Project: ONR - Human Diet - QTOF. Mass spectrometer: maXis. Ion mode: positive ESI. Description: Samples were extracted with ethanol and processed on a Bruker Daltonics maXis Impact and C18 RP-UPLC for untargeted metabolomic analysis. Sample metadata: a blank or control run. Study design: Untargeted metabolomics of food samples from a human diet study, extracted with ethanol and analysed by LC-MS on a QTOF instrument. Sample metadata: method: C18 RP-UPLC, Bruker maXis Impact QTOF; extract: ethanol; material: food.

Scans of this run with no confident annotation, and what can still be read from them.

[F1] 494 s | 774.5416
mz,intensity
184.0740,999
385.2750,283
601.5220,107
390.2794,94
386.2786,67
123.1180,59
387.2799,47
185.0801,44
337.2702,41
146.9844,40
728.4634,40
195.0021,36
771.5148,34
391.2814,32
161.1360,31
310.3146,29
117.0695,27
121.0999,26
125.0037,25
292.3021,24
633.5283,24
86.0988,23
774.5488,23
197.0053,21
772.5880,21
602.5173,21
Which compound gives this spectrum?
Ion formula probably C45H77NO7P+.
Annotated peaks: 146.9844 = C4H4O4P+; 385.2750 = C25H37O3+; 390.2794 = C27H36NO+; 601.5220 = C42H67NO+•; 774.5488 = C45H77NO7P+ (precursor)

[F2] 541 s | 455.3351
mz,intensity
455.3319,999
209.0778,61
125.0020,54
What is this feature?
Ion C24H48NaO6+, likely [M+Na]+ of C24H48O6; structure open. Another ion of the same compound would help confirm this. Confidence 0.84.

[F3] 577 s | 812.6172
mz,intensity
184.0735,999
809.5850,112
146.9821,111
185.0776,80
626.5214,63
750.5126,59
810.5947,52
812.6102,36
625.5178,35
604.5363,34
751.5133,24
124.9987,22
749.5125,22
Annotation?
Tentatively the lipid PC 38:3 (C46H86NO8P, [M+H]+). The call may need more than this one scan. Confidence 0.63.

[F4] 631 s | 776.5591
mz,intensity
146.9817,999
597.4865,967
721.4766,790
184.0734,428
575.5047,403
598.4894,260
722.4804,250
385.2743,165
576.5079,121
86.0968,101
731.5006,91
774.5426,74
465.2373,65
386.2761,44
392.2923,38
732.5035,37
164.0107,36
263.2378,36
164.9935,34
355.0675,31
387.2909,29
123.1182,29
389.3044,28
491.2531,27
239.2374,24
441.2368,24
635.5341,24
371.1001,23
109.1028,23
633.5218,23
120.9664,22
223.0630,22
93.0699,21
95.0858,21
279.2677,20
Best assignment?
Ion formula probably C45H79NO7P+.

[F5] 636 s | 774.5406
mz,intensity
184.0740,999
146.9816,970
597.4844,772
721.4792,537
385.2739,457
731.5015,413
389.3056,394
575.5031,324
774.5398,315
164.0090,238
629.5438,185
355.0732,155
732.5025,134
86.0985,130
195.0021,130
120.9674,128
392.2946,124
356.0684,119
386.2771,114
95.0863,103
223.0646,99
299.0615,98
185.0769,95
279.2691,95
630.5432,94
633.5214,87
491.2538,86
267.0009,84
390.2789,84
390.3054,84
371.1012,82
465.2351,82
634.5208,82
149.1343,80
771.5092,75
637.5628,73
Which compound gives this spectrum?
Ion formula probably C43H78NNaO7P+. Another ion of the same compound would help confirm this. Confidence 0.63.
Annotated peaks: 95.0863 = C7H11+; 146.9816 = C2H5NaO4P+; 164.0090 = C2H8NNaO4P+; 195.0021 = C3H9NaO6P+; 279.2691 = C19H35O+; 385.2739 = C25H37O3+; 389.3056 = C25H41O3+; 390.2789 = C27H36NO+; 392.2946 = C27H38NO+; 491.2538 = C25H41NaO6P+; 630.5432 = C38H73NNaO4+; 633.5214 = C41H70NaO3+; 634.5208 = C42H68NO3+; 774.5398 = C43H78NNaO7P+ (precursor)

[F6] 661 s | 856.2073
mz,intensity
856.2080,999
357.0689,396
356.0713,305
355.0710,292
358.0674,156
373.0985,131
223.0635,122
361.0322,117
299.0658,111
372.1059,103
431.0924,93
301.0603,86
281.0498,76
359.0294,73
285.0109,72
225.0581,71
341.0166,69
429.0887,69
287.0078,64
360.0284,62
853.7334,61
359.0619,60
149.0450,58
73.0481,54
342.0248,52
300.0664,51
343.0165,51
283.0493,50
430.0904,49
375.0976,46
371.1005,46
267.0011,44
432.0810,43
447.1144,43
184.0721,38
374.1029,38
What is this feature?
Unknown.

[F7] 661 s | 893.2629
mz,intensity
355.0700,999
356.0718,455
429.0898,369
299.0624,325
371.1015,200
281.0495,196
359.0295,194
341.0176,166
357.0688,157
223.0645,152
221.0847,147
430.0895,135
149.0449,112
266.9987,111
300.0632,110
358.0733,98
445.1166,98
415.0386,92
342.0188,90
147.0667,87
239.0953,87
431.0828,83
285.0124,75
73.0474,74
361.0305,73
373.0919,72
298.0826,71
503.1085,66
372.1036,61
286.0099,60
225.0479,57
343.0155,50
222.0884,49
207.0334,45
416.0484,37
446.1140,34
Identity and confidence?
Unassigned.

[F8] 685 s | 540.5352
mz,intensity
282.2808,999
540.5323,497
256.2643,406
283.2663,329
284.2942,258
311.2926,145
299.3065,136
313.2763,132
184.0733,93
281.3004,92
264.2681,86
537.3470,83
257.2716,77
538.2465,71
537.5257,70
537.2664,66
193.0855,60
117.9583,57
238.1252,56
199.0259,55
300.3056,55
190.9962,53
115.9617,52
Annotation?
Ion formula probably C34H70NO3+. The call may need more than this one scan.

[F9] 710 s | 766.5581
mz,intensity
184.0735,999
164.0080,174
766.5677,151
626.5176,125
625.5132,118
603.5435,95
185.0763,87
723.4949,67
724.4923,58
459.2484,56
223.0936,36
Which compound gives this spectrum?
Ion formula probably C40H81NO10P+. Class: Glycerophospholipids. Another ion of the same compound would help confirm this. Confidence 0.76.
